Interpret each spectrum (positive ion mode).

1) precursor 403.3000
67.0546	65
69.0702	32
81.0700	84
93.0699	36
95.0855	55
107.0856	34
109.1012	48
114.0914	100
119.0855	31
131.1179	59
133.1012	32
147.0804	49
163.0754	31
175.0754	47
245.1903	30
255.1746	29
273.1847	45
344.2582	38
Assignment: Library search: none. No formula scored well. Fragments with one fitting formula: 119.0855 C9H11+, 109.1012 C8H13+, 107.0856 C8H11+, 95.0855 C7H11+, 93.0699 C7H9+, 81.0700 C6H9+, 69.0702 C5H9+, 67.0546 C5H7+. RT 275 s.

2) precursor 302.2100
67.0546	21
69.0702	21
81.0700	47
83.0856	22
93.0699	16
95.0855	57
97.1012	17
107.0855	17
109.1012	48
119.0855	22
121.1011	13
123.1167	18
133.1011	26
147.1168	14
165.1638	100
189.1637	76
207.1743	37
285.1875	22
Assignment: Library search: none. Candidate ion formulas, none certain: C19H28NO2+ (score 0.90, explains 96%). If C19H28NO2+: main product ions: 207.1743 C14H23O+, 189.1637 C14H21+, 165.1638 C12H21+, 147.1168 C11H15+, 123.1167 C9H15+, 119.0855 C9H11+, 109.1012 C8H13+, 107.0855 C8H11+, 97.1012 C7H13+, 95.0855 C7H11+, 93.0699 C7H9+, 83.0856 C6H11+, 81.0700 C6H9+, 69.0702 C5H9+, 67.0546 C5H7+. RT 275 s.

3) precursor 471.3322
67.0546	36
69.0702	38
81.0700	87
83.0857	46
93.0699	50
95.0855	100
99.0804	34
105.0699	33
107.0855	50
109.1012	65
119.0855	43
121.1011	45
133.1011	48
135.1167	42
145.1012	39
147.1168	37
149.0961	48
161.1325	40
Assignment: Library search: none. Candidate ion formulas, none certain: C26H47O7+ (score 0.44, explains 100%). Fragments with one fitting formula: 161.1325 C12H17+, 147.1168 C11H15+, 145.1012 C11H13+, 119.0855 C9H11+, 109.1012 C8H13+, 107.0855 C8H11+, 105.0699 C8H9+, 95.0855 C7H11+, 93.0699 C7H9+, 83.0857 C6H11+, 81.0700 C6H9+, 69.0702 C5H9+, 67.0546 C5H7+. RT 277 s.

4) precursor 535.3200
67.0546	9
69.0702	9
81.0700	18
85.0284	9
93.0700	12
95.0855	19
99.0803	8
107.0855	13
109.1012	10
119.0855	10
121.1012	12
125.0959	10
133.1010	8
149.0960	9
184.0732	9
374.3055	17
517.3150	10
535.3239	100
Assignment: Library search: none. No formula scored well. Fragments with one fitting formula: 119.0855 C9H11+, 109.1012 C8H13+, 107.0855 C8H11+, 95.0855 C7H11+, 93.0700 C7H9+, 85.0284 C4H5O2+, 81.0700 C6H9+, 69.0702 C5H9+, 67.0546 C5H7+. RT 277 s.

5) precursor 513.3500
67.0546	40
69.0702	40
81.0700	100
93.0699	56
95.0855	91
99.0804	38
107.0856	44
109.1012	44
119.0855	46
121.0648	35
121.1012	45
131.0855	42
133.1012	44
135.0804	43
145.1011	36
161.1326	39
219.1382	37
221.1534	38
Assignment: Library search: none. No formula scored well. Fragments with one fitting formula: 161.1326 C12H17+, 145.1011 C11H13+, 131.0855 C10H11+, 119.0855 C9H11+, 109.1012 C8H13+, 107.0856 C8H11+, 95.0855 C7H11+, 93.0699 C7H9+, 81.0700 C6H9+, 69.0702 C5H9+, 67.0546 C5H7+. RT 278 s.

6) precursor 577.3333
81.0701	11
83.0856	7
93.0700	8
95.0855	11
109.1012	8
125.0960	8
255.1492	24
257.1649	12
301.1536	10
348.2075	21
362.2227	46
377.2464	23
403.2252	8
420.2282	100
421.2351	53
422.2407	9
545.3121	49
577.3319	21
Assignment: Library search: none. No formula scored well. Fragments with one fitting formula: 109.1012 C8H13+, 95.0855 C7H11+, 93.0700 C7H9+, 83.0856 C6H11+, 81.0701 C6H9+. RT 279 s.

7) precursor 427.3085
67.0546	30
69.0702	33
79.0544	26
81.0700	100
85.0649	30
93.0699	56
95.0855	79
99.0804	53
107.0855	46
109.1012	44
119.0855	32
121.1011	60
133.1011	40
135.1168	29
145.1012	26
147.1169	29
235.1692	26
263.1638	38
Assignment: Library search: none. No formula scored well. Fragments with one fitting formula: 147.1169 C11H15+, 145.1012 C11H13+, 119.0855 C9H11+, 109.1012 C8H13+, 107.0855 C8H11+, 95.0855 C7H11+, 93.0699 C7H9+, 81.0700 C6H9+, 79.0544 C6H7+, 69.0702 C5H9+, 67.0546 C5H7+. RT 280 s.

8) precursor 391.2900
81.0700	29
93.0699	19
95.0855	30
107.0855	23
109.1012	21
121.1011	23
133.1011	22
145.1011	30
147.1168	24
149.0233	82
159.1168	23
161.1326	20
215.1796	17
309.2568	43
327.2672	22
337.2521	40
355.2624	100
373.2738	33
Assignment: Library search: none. No formula scored well. Fragments with one fitting formula: 161.1326 C12H17+, 159.1168 C12H15+, 147.1168 C11H15+, 145.1011 C11H13+, 109.1012 C8H13+, 107.0855 C8H11+, 95.0855 C7H11+, 93.0699 C7H9+, 81.0700 C6H9+. RT 280 s.

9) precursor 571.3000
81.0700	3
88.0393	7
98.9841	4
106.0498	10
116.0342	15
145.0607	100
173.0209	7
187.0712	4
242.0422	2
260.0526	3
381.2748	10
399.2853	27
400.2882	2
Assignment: Ion formula probably C24H48N2O11P+. (p = 0.66). RT 280 s.
Fragment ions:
- 88.0393 C3H6NO2+
- 98.9841 H4O4P+
- 106.0498 C3H8NO3+
- 116.0342 C4H6NO3+
- 145.0607 C5H9N2O3+
- 173.0209 C3H10O6P+
- 187.0712 C7H11N2O4+

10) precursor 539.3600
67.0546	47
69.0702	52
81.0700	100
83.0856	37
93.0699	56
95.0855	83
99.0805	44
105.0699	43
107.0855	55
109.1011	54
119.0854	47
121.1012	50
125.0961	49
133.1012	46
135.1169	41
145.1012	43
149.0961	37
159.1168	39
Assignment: Ion formula probably C30H51O8+. This ion alone may not settle the call. (p = 0.86). RT 281 s.
Fragment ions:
- 67.0546 C5H7+
- 69.0702 C5H9+
- 81.0700 C6H9+
- 83.0856 C6H11+
- 93.0699 C7H9+
- 95.0855 C7H11+
- 99.0805 C6H11O+
- 105.0699 C8H9+
- 107.0855 C8H11+
- 109.1011 C8H13+
- 119.0854 C9H11+
- 125.0961 C8H13O+
- 145.1012 C11H13+
- 149.0961 C10H13O+
- 159.1168 C12H15+

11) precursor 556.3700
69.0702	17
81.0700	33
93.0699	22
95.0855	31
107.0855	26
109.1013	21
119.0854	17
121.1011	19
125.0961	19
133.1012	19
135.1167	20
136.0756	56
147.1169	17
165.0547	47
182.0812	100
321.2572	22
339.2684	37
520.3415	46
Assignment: Ion formula probably C27H50N5O7+. This spectrum alone may not be enough to confirm it. (p = 0.64). RT 281 s.
Fragment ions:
- 69.0702 C5H9+
- 81.0700 C6H9+
- 93.0699 C7H9+
- 95.0855 C7H11+
- 107.0855 C8H11+
- 109.1013 C8H13+
- 119.0854 C9H11+
- 125.0961 C8H13O+
- 136.0756 C8H10NO+
- 147.1169 C11H15+
- 165.0547 C9H9O3+
- 182.0812 C9H12NO3+
- 321.2572 C24H33+
- 339.2684 C24H35O+

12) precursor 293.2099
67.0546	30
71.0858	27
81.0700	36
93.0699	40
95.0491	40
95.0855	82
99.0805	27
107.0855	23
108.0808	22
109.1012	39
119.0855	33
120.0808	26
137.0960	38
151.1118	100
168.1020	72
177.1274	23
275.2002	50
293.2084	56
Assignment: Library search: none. No formula scored well. Losses from the precursor: H2O to 275.2002. Fragments with one fitting formula: 119.0855 C9H11+, 109.1012 C8H13+, 107.0855 C8H11+, 95.0855 C7H11+, 93.0699 C7H9+, 81.0700 C6H9+, 71.0858 C5H11+, 67.0546 C5H7+. RT 283 s.

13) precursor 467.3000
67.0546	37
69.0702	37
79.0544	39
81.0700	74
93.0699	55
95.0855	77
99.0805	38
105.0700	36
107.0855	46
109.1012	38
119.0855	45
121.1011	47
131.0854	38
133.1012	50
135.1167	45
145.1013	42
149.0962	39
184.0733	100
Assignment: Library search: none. Candidate ion formulas, none certain: C26H43O7+ (score 0.85, explains 100%); C27H39N4O3+ (score 0.11, explains 100%). Top candidate: [M+H]+ of C26H42O7. If C26H43O7+: fragment formulas: 149.0962 C10H13O+, 145.1013 C11H13+, 131.0854 C10H11+, 119.0855 C9H11+, 109.1012 C8H13+, 107.0855 C8H11+, 105.0700 C8H9+, 99.0805 C6H11O+, 95.0855 C7H11+, 93.0699 C7H9+, 81.0700 C6H9+, 79.0544 C6H7+, 69.0702 C5H9+, 67.0546 C5H7+. RT 283 s.

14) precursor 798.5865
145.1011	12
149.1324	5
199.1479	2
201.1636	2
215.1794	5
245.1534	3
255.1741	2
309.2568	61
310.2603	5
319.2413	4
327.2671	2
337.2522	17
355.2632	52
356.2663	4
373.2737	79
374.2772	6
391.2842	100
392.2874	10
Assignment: Likely 12-Ketolithocholic acid, CC(CCC(=O)O)C1CCC2C3CCC4CC(O)CCC4(C)C3CC(=O)C12C or a close isomer (C24H38O4, [2M+NH4]+). This ion alone may not settle the call. (p = 0.77). RT 284 s.
Fragment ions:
- 145.1011 C11H13+
- 149.1324 C11H17+
- 215.1794 C16H23+
- 309.2568 C23H33+
- 319.2413 C24H31+
- 337.2522 C24H33O+
- 355.2632 C24H35O2+
- 373.2737 C24H37O3+
- 391.2842 C24H39O4+

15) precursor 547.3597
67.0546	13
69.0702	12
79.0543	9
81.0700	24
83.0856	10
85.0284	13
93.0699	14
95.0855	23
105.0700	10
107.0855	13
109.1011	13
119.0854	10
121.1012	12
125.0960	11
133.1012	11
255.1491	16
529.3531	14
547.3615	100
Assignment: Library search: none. Candidate ion formulas, none certain: C27H51N2O9+ (score 0.08, explains 95%). Fragments with one fitting formula: 119.0854 C9H11+, 109.1011 C8H13+, 107.0855 C8H11+, 105.0700 C8H9+, 95.0855 C7H11+, 93.0699 C7H9+, 85.0284 C4H5O2+, 83.0856 C6H11+, 81.0700 C6H9+, 79.0543 C6H7+, 69.0702 C5H9+, 67.0546 C5H7+. RT 285 s.

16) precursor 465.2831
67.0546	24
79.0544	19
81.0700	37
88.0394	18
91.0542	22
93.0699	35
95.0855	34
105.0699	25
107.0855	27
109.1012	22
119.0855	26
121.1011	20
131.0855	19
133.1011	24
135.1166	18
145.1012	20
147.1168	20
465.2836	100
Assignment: Ion formula probably C26H41O7+. This spectrum alone may not be enough to confirm it. (p = 0.53). RT 285 s.
Fragment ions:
- 67.0546 C5H7+
- 79.0544 C6H7+
- 81.0700 C6H9+
- 91.0542 C7H7+
- 93.0699 C7H9+
- 95.0855 C7H11+
- 105.0699 C8H9+
- 107.0855 C8H11+
- 109.1012 C8H13+
- 119.0855 C9H11+
- 131.0855 C10H11+
- 145.1012 C11H13+
- 147.1168 C11H15+
- 465.2836 C26H41O7+ precursor

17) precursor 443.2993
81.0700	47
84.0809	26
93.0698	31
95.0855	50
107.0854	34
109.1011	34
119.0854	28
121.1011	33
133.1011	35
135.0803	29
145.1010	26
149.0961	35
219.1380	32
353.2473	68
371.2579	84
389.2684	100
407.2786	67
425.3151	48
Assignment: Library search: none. No formula scored well. Losses from the precursor: 2 H2O to 407.2786, 3 H2O to 389.2684. Fragments with one fitting formula: 145.1010 C11H13+, 119.0854 C9H11+, 109.1011 C8H13+, 107.0854 C8H11+, 95.0855 C7H11+, 93.0698 C7H9+, 84.0809 C5H10N+, 81.0700 C6H9+. RT 285 s.

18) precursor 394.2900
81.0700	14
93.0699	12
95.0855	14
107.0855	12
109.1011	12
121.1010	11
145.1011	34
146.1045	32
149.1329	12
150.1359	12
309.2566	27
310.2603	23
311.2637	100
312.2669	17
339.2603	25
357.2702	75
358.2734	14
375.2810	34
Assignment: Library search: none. No formula scored well. Fragments with one fitting formula: 149.1329 C11H17+, 145.1011 C11H13+, 109.1011 C8H13+, 107.0855 C8H11+, 95.0855 C7H11+, 93.0699 C7H9+, 81.0700 C6H9+. RT 286 s.

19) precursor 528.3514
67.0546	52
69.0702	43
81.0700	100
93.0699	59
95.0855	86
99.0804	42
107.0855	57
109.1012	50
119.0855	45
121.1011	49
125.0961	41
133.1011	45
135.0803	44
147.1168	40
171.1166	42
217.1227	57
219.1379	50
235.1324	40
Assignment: Ion C28H50NO8+, likely [M+NH4]+ of C28H46O8; structure open. (p = 0.88). RT 287 s.
Fragment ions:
- 67.0546 C5H7+
- 69.0702 C5H9+
- 81.0700 C6H9+
- 93.0699 C7H9+
- 95.0855 C7H11+
- 99.0804 C6H11O+
- 107.0855 C8H11+
- 109.1012 C8H13+
- 119.0855 C9H11+
- 125.0961 C8H13O+
- 135.0803 C9H11O+
- 147.1168 C11H15+
- 171.1166 C13H15+
- 217.1227 C14H17O2+
- 219.1379 C14H19O2+
- 235.1324 C14H19O3+

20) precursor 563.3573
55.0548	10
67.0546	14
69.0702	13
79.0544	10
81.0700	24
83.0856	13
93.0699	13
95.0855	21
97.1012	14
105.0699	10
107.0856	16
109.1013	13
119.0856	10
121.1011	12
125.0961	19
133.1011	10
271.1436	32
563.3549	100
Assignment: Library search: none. Candidate ion formulas, none certain: C33H47N4O4+ (score 0.10, explains 100%). Fragments with one fitting formula: 119.0856 C9H11+, 109.1013 C8H13+, 107.0856 C8H11+, 105.0699 C8H9+, 97.1012 C7H13+, 95.0855 C7H11+, 93.0699 C7H9+, 83.0856 C6H11+, 81.0700 C6H9+, 79.0544 C6H7+, 69.0702 C5H9+, 67.0546 C5H7+, 55.0548 C4H7+. RT 288 s.

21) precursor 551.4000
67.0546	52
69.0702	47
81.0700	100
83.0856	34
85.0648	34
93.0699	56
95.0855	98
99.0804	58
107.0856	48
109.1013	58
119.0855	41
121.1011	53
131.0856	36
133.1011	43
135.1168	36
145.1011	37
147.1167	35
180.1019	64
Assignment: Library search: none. No formula scored well. Fragments with one fitting formula: 147.1167 C11H15+, 145.1011 C11H13+, 131.0856 C10H11+, 119.0855 C9H11+, 109.1013 C8H13+, 107.0856 C8H11+, 95.0855 C7H11+, 93.0699 C7H9+, 83.0856 C6H11+, 81.0700 C6H9+, 69.0702 C5H9+, 67.0546 C5H7+. RT 288 s.

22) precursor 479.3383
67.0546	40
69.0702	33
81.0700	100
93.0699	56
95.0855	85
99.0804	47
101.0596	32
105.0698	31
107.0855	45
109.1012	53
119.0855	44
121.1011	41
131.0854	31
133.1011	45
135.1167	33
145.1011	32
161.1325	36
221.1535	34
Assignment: Ion C28H47O6+, likely [M+H]+ of C28H46O6; structure open. (p = 0.82). RT 288 s.
Fragment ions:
- 67.0546 C5H7+
- 69.0702 C5H9+
- 81.0700 C6H9+
- 93.0699 C7H9+
- 95.0855 C7H11+
- 99.0804 C6H11O+
- 101.0596 C5H9O2+
- 105.0698 C8H9+
- 107.0855 C8H11+
- 109.1012 C8H13+
- 119.0855 C9H11+
- 131.0854 C10H11+
- 145.1011 C11H13+
- 161.1325 C12H17+
- 221.1535 C14H21O2+

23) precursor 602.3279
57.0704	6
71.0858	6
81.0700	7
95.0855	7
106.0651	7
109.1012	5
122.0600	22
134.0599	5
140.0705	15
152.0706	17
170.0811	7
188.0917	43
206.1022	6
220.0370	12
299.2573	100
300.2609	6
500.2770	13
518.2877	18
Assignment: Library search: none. No formula scored well. Fragments with one fitting formula: 109.1012 C8H13+, 106.0651 C7H8N+, 95.0855 C7H11+, 81.0700 C6H9+, 71.0858 C5H11+, 57.0704 C4H9+. RT 292 s.

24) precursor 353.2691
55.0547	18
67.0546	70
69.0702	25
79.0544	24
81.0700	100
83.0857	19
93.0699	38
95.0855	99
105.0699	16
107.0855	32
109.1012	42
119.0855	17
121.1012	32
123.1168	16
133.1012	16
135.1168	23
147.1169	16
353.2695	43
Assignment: A weak lead: MG 18:3, C21H36O4, [M+H]+. (p = 0.56). RT 292 s.
Fragment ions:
- 55.0547 C4H7+
- 67.0546 C5H7+
- 69.0702 C5H9+
- 79.0544 C6H7+
- 81.0700 C6H9+
- 83.0857 C6H11+
- 93.0699 C7H9+
- 95.0855 C7H11+
- 105.0699 C8H9+
- 107.0855 C8H11+
- 109.1012 C8H13+
- 119.0855 C9H11+
- 123.1168 C9H15+
- 147.1169 C11H15+
- 353.2695 C21H37O4+ precursor

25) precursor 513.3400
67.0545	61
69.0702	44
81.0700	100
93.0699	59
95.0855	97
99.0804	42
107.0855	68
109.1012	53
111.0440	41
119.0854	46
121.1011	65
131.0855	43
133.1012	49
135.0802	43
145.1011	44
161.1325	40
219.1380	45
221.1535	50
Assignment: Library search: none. Candidate ion formulas, none certain: C28H49O8+ (score 0.37, explains 100%). Fragments with one fitting formula: 161.1325 C12H17+, 145.1011 C11H13+, 131.0855 C10H11+, 119.0854 C9H11+, 109.1012 C8H13+, 107.0855 C8H11+, 95.0855 C7H11+, 93.0699 C7H9+, 81.0700 C6H9+, 69.0702 C5H9+, 67.0545 C5H7+. RT 292 s.

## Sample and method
Organism or sample type: Homo sapiens
Mass spectrometer: Q Exactive
Method: C18 positive ESI, Q Exactive
Material: feces
Extract: ethanol-water (9:1)
Clinical group: healthy
Data set: Amerindians UrbanizationGradient
Keywords: feces, urine, skin, urban
Accession: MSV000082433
